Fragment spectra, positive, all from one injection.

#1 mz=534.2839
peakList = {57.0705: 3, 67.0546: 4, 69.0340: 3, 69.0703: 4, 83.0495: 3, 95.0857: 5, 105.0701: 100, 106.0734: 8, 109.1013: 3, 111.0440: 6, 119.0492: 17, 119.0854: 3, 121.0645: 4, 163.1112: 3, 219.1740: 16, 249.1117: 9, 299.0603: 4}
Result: Fragments with one fitting formula: 111.0440 C6H7O2+, 105.0701 C8H9+, 95.0857 C7H11+. Tentative formulas, best first: C24H44N3O8S+ (89% of fragment height). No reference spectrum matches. RT = 50.6 min

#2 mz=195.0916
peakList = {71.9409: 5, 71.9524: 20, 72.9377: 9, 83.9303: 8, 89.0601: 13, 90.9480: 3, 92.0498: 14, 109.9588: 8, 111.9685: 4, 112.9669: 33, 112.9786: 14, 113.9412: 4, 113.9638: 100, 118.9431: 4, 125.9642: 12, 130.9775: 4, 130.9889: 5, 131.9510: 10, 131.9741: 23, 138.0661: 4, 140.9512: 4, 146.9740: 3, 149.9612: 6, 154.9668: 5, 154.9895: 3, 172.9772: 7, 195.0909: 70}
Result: Reads as inorganic or metal-containing ion. Confidence 0.80. RT = 50.6 min

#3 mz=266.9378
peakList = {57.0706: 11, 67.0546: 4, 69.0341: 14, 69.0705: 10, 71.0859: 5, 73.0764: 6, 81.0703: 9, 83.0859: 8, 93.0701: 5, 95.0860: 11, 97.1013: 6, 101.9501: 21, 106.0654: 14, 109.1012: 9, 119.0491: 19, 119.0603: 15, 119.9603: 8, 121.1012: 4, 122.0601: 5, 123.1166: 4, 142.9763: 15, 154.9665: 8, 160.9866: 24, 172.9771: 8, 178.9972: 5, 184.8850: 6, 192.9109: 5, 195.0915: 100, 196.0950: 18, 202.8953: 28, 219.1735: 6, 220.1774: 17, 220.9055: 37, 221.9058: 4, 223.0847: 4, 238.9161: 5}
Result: No confident formula. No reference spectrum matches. RT = 50.6 min

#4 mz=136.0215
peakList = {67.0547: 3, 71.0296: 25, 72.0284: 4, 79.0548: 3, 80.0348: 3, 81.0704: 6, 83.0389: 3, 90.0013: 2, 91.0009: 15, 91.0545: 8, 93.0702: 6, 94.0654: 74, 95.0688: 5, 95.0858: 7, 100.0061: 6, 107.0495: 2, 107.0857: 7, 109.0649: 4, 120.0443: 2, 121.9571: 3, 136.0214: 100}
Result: Tentative composition C7H6NS+. The call may need more than this one scan. Much of the strong signal is not assigned to this ion. RT = 50.6 min

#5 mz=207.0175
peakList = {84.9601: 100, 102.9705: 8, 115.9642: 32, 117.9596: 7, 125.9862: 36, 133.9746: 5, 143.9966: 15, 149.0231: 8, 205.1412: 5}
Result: Reads as inorganic or metal-containing ion. Confidence 0.80. RT = 50.5 min

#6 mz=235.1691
peakList = {57.0706: (17, "C4H9+"), 69.0704: 1, 81.0704: (2, "C6H9+"), 83.0859: (1, "C6H11+"), 95.0858: (2, "C7H11+"), 97.1015: 1, 107.0858: 1, 109.1013: (1, "C8H13+"), 119.0492: (3, "C8H7O+"), 119.0854: 1, 121.1012: (1, "C9H13+"), 123.1167: 1, 125.9642: 1, 131.9508: 1, 135.1165: (1, "C10H15+"), 147.1166: 1, 154.9661: 1, 172.9772: 3, 179.1063: (23, "C11H15O2+ (loss of C4H8)"), 180.1097: 3, 195.0889: 1, 213.0111: 1, 217.1952: 2, 233.1530: 1, 235.1687: (100, "C15H23O2+ precursor")}
Result: [M+H]+ of C15H22O2; a weak lead is 3,5-Ditert-butyl-4-hydroxybenzaldehyde, CC(C)(C)c1cc(C=O)cc(C(C)(C)C)c1O or something close to it. Confidence 0.54. RT = 50.5 min.
Chance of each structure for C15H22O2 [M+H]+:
3,5-Ditert-butyl-4-hydroxybenzaldehyde, CC(C)(C)c1cc(C=O)cc(C(C)(C)C)c1O: 0.41
3,5-Di-tert-butylsalicylaldehyde, CC(C)(C)c1cc(C=O)c(O)c(C(C)(C)C)c1: 0.06
none of these: 0.53

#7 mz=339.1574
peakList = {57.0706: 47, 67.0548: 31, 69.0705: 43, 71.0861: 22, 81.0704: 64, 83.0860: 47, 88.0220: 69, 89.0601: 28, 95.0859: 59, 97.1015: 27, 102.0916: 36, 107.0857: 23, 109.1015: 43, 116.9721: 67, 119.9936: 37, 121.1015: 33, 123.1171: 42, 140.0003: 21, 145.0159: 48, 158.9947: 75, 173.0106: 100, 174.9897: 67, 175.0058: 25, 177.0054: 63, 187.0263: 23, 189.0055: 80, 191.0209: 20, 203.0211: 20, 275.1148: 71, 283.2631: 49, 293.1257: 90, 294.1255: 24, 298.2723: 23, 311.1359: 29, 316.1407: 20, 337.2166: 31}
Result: Fragments with one fitting formula: 123.1171 C9H15+, 121.1015 C9H13+, 109.1015 C8H13+, 107.0857 C8H11+, 102.0916 C5H12NO+, 97.1015 C7H13+, 95.0859 C7H11+, 89.0601 C4H9O2+, 83.0860 C6H11+, 81.0704 C6H9+, 71.0861 C5H11+. Often a marker: 89.0601 (polyethylene glycol unit); isomers are possible. No confident formula. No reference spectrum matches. RT = 50.6 min

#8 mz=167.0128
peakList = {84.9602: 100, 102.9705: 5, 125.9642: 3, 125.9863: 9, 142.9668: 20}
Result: Reads as inorganic or metal-containing ion. Confidence 0.80. RT = 50.6 min

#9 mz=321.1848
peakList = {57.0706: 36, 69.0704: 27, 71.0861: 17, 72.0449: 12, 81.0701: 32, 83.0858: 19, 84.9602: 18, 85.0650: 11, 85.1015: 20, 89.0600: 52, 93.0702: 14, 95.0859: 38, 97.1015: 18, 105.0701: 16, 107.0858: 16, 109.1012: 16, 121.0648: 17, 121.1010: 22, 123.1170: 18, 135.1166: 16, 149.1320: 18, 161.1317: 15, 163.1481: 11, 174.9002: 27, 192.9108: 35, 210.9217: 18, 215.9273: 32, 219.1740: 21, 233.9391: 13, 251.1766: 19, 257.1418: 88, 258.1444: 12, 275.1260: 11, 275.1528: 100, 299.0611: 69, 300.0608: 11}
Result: Fragments with one fitting formula: 163.1481 C12H19+, 135.1166 C10H15+, 123.1170 C9H15+, 121.1010 C9H13+, 121.0648 C8H9O+, 109.1012 C8H13+, 107.0858 C8H11+, 105.0701 C8H9+, 97.1015 C7H13+, 95.0859 C7H11+, 93.0702 C7H9+, 89.0600 C4H9O2+, 85.1015 C6H13+, 85.0650 C5H9O+, 83.0858 C6H11+, 81.0701 C6H9+, 72.0449 C3H6NO+, 71.0861 C5H11+, 69.0704 C5H9+. Often a marker: 89.0600 (polyethylene glycol unit); isomers are possible. No confident formula. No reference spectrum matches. RT = 50.6 min

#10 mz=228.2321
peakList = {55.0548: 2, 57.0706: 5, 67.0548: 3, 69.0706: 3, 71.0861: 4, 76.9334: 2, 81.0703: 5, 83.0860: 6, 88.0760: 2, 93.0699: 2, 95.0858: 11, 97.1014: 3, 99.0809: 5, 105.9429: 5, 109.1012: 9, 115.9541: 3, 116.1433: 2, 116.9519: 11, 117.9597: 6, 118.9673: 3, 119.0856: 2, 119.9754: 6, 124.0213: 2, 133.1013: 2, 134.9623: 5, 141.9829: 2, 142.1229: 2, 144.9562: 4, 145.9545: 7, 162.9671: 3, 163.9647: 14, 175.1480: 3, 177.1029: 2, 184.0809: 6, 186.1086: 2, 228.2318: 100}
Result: The ion is C14H30NO+. This scan alone may not settle the call. RT = 50.5 min

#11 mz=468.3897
peakList = {57.0706: (13, "C4H9+"), 67.0547: (5, "C5H7+"), 71.0860: (15, "C5H11+"), 81.0701: (5, "C6H9+"), 83.0862: (6, "C6H11+"), 85.1016: (10, "C6H13+"), 89.0601: 100, 90.0634: 3, 95.0857: (6, "C7H11+"), 97.1015: 3, 109.1013: (8, "C8H13+"), 123.1167: 3, 133.0859: 53, 155.0101: 7, 177.1119: 11, 219.1740: (8, "C15H23O+"), 239.1480: 3, 252.1129: 9, 283.1745: (7, "C12H27O7+"), 313.2729: 8, 327.2887: 8, 328.2923: 3}
Result: C24H54NO7+; most likely C24H50O7 as [M+NH4]+. No structure assigned. Confidence 0.74. RT = 50.5 min.
Chance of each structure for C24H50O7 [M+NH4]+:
Hexaethylene glycol monododecyl ether, CCCCCCCCCCCCOCCOCCOCCOCCOCCOCCO: 0.31
none of these: 0.69

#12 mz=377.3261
peakList = {57.0706: (19, "C4H9+"), 67.0546: (7, "C5H7+"), 69.0702: (6, "C5H9+"), 71.0860: (9, "C5H11+"), 81.0705: (14, "C6H9+"), 83.0857: (6, "C6H11+"), 85.0652: (7, "C5H9O+"), 85.1015: (5, "C6H13+"), 89.0601: 100, 90.0635: 5, 93.0703: (4, "C7H9+"), 95.0859: (12, "C7H11+"), 102.0916: 13, 107.0705: (6, "C4H11O3+"), 107.0853: (7, "C8H11+"), 109.1013: (8, "C8H13+"), 119.0854: (9, "C9H11+"), 121.1011: (8, "C9H13+"), 123.1168: (21, "C9H15+"), 133.0858: 42, 133.1008: (7, "C10H13+"), 140.1434: 5, 151.0962: (6, "C6H15O4+"), 157.1010: 6, 159.1163: (7, "C12H15+"), 184.1329: 5, 195.1226: (14, "C8H19O5+"), 202.1070: 14, 227.2000: 12, 259.1683: 4, 273.1134: 10, 290.1299: 5, 291.1250: 17, 311.2942: (14, "C20H39O2+ (loss of CH6O3)"), 368.3516: 16, 369.3561: 5}
Result: C21H45O5+; most likely C21H44O5 as [M+H]+. No structure assigned. Confidence 0.89. RT = 50.5 min.
Chance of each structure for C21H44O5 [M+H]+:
2-[2-[2-(2-tridecoxyethoxy)ethoxy]ethoxy]ethanol, CCCCCCCCCCCCCOCCOCCOCCOCCO: 0.16
none of these: 0.84

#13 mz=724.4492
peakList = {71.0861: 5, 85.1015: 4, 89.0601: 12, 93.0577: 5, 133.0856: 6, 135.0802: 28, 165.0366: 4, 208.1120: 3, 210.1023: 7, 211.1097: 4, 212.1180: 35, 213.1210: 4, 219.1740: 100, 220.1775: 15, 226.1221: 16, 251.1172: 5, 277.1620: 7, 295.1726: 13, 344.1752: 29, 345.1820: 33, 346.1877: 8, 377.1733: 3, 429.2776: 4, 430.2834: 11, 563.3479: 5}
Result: Fragments with one fitting formula: 135.0802 C9H11O+, 133.0856 C6H13O3+, 89.0601 C4H9O2+. No confident formula. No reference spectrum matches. RT = 50.6 min

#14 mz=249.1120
peakList = {55.0551: (20, "C4H7+"), 56.9654: 9, 57.0706: (20, "C4H9+"), 67.0547: (8, "C5H7+"), 69.0341: (84, "C4H5O+"), 71.0496: (12, "C4H7O+"), 81.0702: (13, "C6H9+"), 83.0496: (81, "C5H7O+"), 84.9601: 29, 85.0288: (59, "C4H5O2+"), 87.0444: (9, "C4H7O2+"), 93.0701: (14, "C7H9+"), 95.0493: (10, "C6H7O+"), 95.0859: (10, "C7H11+"), 98.9845: 100, 105.0701: (23, "C8H9+"), 109.1014: (11, "C8H13+"), 111.0443: (31, "C6H7O2+"), 119.0490: (11, "C8H7O+"), 121.0648: (21, "C8H9O+"), 121.1010: (8, "C9H13+"), 125.9862: 19, 129.0543: (17, "C6H9O3+"), 139.0513: 10, 143.0010: 9, 143.9966: 10, 145.0166: 14, 153.0696: (9, "C12H9+ (loss of C2H8O4)"), 161.0124: 8, 161.0957: (75, "C11H13O+ (loss of C3H4O3)"), 162.0998: 8, 163.0273: 23, 184.9520: 8, 204.9285: 8, 225.0427: 9, 249.1115: (20, "C14H17O4+ precursor")}
Result: Tentative composition C14H17O4+. Confidence 0.88. RT = 50.6 min

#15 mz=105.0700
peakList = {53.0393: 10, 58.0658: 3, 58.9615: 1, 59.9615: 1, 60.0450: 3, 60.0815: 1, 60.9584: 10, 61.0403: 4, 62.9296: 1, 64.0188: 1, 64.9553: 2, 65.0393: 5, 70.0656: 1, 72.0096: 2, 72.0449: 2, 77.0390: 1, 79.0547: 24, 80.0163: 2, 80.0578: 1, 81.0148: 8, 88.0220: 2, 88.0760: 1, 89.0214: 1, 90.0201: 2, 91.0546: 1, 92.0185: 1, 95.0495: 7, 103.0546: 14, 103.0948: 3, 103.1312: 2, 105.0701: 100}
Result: The ion is C8H9+. Possibly formed in the source. RT = 50.5 min

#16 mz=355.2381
peakList = {57.0706: (11, "C4H9+"), 67.0548: (7, "C5H7+"), 69.0704: (5, "C5H9+"), 71.0862: (7, "C5H11+"), 72.0815: (8, "C4H10N+"), 72.9376: 5, 73.0473: 5, 81.0704: (17, "C6H9+"), 83.0859: (5, "C6H11+"), 85.1015: (6, "C6H13+"), 91.0576: 6, 93.0701: (5, "C7H9+"), 95.0859: (15, "C7H11+"), 97.1014: (6, "C7H13+"), 107.0857: (7, "C8H11+"), 109.1013: (9, "C8H13+"), 113.9639: 12, 123.1168: (5, "C9H15+"), 137.0709: (8, "C7H9N2O+"), 155.1428: (5, "C10H19O+"), 157.0645: (27, "C11H9O+"), 158.0678: 5, 159.0801: (5, "C11H11O+"), 219.1740: (100, "C15H23O+"), 220.1772: 20, 234.1851: (7, "C15H24NO+"), 253.1582: (44, "C18H21O+"), 254.1616: 10, 258.8626: 5, 267.9284: 6, 285.0090: 5, 308.9003: 8, 324.3256: 56, 325.3292: 14, 338.3408: 21, 339.3439: 5}
Result: C22H31N2O2+; most likely C22H30N2O2 as [M+H]+. No structure assigned. Class: Benzene and substituted derivatives. This scan alone may not settle the call. Confidence 0.87. RT = 50.6 min.
Chance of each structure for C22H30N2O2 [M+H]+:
1-[(3,5-ditert-butyl-4-hydroxyphenyl)methyl]-3-phenylurea, CC(C)(C)c1cc(CNC(=O)Nc2ccccc2)cc(C(C)(C)C)c1O: 0.26
none of these: 0.74

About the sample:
Organism or sample type: Nelumbo nucifera
Mass spectrometer: Q Exactive
Study design: Lotus leaf (Nelumbinis Folium) was analysed by LC-MS/MS for a GNPS molecular networking workshop.
Material: leaf
Method: Q Exactive
Dataset: Workshop molecular network
